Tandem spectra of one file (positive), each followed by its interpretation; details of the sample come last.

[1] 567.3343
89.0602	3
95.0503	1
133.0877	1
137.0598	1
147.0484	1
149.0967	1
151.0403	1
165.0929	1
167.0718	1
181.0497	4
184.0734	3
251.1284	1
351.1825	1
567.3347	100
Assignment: Fragments with one fitting formula: 149.0967 C10H13O+, 89.0602 C4H9O2+. Commonly read as 89.0602 (polyethylene glycol unit), though other structures fit. It comes off at 3.1 min.

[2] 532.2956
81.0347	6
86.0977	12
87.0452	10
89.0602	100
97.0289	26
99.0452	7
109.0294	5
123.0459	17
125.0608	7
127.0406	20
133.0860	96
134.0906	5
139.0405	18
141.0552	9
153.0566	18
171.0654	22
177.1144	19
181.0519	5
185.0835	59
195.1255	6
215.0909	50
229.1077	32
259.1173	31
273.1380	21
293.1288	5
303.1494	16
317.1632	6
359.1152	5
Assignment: Ion formula probably C22H46NO13+. The call may need more than this one scan. (p = 0.60). It comes off at 2.0 min.
Assigned peaks: 89.0602 = C4H9O2+; 97.0289 = C5H5O2+; 109.0294 = C6H5O2+; 133.0860 = C6H13O3+; 141.0552 = C7H9O3+; 153.0566 = C11H7N+•; 171.0654 = C8H11O4+; 177.1144 = C11H15NO+•; 185.0835 = C12H11NO+•; 215.0909 = C10H15O5+; 229.1077 = C11H17O5+; 259.1173 = C12H19O6+

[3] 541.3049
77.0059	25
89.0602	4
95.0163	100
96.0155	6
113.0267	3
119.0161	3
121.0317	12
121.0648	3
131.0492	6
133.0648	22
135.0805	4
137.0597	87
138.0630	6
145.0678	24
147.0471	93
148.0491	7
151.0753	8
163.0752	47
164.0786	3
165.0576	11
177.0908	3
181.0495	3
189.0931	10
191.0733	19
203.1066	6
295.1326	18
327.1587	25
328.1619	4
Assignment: Formula candidates: C26H45N4O6S+ (94% of fragment height). It comes off at 2.6 min.

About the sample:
Listed for the study as a whole: Homo sapiens, environmental samples
Instrument: Orbitrap (Q-Exactive)
Preparation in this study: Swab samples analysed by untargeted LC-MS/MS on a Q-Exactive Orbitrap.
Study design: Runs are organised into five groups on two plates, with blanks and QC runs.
This injection: material: swab
Accession: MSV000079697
